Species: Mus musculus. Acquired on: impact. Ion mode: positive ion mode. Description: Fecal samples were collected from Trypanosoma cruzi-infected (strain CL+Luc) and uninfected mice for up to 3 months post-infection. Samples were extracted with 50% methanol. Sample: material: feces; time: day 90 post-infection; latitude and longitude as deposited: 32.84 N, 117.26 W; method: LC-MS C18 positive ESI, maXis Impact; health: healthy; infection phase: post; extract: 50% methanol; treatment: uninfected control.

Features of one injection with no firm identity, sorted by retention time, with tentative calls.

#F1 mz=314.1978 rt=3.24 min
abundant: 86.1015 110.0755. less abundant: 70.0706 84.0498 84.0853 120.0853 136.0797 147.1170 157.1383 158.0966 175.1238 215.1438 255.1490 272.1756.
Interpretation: Ion formula probably C16H28NO5+. The call may need more than this one scan. Much of the strong signal is not assigned to this ion.

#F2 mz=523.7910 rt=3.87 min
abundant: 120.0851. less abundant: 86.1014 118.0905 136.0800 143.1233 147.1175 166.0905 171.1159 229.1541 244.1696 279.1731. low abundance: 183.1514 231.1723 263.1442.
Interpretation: No confident formula. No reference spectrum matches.

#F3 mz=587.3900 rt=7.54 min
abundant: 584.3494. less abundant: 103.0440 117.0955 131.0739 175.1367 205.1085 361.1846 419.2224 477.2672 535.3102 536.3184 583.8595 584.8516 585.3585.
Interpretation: No confident formula. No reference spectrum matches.

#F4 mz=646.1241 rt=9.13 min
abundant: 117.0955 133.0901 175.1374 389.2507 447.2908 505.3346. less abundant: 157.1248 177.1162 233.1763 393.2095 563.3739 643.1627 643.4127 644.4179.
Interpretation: No confident formula. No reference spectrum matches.
